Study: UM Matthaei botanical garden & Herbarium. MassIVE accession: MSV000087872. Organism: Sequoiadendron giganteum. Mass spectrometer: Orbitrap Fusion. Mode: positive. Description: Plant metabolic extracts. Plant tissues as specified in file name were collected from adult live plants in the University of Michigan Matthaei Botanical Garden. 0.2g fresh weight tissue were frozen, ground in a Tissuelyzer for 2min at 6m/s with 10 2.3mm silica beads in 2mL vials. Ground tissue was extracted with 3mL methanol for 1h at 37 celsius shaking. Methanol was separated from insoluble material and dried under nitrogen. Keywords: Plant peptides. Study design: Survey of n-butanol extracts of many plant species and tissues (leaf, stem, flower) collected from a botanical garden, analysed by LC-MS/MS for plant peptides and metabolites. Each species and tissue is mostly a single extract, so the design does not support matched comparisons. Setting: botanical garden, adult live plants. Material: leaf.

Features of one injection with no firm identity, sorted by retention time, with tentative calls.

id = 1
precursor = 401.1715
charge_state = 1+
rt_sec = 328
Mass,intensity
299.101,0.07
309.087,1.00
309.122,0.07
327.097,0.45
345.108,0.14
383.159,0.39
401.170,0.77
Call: Ion C21H25N2O6+, likely [M+H]+ of C21H24N2O6; structure open.

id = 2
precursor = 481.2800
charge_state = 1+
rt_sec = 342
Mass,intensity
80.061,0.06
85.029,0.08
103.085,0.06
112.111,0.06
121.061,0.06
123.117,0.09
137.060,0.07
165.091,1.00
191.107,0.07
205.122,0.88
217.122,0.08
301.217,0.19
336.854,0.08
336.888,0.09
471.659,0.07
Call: Tentative composition C26H41O8+. This scan alone may not settle the call. Estimated probability 0.62.
Peak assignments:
  85.029 C4H5O2+
  123.117 C9H15+
  137.060 C8H9O2+
  165.091 C10H13O2+
  191.107 C12H15O2+
  205.122 C13H17O2+
  217.122 C14H17O2+
  301.217 C20H29O2+

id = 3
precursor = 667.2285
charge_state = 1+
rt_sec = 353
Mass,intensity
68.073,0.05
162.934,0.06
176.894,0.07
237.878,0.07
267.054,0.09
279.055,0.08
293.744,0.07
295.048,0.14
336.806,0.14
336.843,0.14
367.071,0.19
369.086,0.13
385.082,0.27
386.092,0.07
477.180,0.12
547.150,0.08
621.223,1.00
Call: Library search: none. Formula candidates: C29H39N4O12S+ (score 0.28, explains 67%). Losses from the precursor: CH2O2 to 621.223.

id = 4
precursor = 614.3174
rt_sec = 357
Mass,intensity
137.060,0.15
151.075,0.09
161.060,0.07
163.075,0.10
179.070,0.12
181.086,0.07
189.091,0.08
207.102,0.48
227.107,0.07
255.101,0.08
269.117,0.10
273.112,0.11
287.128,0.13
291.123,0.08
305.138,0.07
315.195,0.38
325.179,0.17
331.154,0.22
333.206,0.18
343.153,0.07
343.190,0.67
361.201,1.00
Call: Tentative composition C30H48NO12+. Estimated probability 0.77.
Peak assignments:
  137.060 C8H9O2+
  151.075 C9H11O2+
  161.060 C10H9O2+
  163.075 C10H11O2+
  179.070 C10H11O3+
  181.086 C10H13O3+
  189.091 C12H13O2+
  207.102 C12H15O3+
  227.107 C15H15O2+
  255.101 C16H15O3+
  269.117 C17H17O3+
  273.112 C16H17O4+
  287.128 C17H19O4+
  291.123 C16H19O5+
  305.138 C17H21O5+
  315.195 C20H27O3+
  325.179 C21H25O3+
  331.154 C19H23O5+
  333.206 C20H29O4+
  343.190 C21H27O4+
  361.201 C21H29O5+

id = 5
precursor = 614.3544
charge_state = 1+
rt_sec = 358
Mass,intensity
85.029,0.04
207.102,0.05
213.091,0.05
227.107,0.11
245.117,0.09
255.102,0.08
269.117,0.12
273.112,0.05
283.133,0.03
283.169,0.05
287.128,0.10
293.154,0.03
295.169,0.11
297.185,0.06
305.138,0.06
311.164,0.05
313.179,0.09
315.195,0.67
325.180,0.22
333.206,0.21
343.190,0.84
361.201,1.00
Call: Ion C31H52NO11+, likely [M+NH4]+ of C31H48O11; structure open. Estimated probability 0.89.
Peak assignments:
  207.102 C12H15O3+
  213.091 C14H13O2+
  227.107 C15H15O2+
  245.117 C15H17O3+
  255.102 C16H15O3+
  269.117 C17H17O3+
  273.112 C16H17O4+
  283.169 C19H23O2+
  287.128 C17H19O4+
  295.169 C20H23O2+
  297.185 C20H25O2+
  305.138 C17H21O5+
  311.164 C20H23O3+
  313.179 C20H25O3+
  315.195 C20H27O3+
  325.180 C21H25O3+
  333.206 C20H29O4+
  361.201 C21H29O5+

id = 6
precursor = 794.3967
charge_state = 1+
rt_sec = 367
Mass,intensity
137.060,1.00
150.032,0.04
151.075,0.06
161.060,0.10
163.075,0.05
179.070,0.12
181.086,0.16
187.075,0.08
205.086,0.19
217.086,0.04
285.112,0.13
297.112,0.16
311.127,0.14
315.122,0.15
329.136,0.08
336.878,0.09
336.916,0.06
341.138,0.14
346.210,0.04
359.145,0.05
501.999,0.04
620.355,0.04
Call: Tentative composition C40H60NO15+. Estimated probability 0.51.
Peak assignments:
  137.060 C8H9O2+
  151.075 C9H11O2+
  161.060 C10H9O2+
  163.075 C10H11O2+
  179.070 C10H11O3+
  181.086 C10H13O3+
  187.075 C12H11O2+
  205.086 C12H13O3+
  217.086 C13H13O3+
  285.112 C17H17O4+
  297.112 C18H17O4+
  311.127 C19H19O4+
  315.122 C18H19O5+
  341.138 C20H21O5+

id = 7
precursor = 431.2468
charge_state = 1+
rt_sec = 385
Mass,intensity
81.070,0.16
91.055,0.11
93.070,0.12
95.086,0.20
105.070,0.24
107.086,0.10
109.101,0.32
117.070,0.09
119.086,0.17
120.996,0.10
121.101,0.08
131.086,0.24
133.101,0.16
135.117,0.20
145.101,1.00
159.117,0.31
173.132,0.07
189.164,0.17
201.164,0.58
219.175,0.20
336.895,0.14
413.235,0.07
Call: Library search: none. Formula candidates: C22H39O6S+ (score 0.44, explains 96%). Fragments with one fitting formula: 173.132 C13H17+, 159.117 C12H15+, 145.101 C11H13+, 135.117 C10H15+, 133.101 C10H13+, 131.086 C10H11+, 121.101 C9H13+, 119.086 C9H11+, 117.070 C9H9+, 109.101 C8H13+, 107.086 C8H11+, 105.070 C8H9+, 95.086 C7H11+, 93.070 C7H9+, 91.055 C7H7+, 81.070 C6H9+.

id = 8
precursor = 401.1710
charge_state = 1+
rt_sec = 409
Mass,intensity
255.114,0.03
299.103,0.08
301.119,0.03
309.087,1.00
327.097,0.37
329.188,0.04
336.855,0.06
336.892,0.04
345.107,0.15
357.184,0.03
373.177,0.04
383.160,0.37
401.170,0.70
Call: Ion C21H25N2O6+, likely [M+H]+ of C21H24N2O6; structure open.
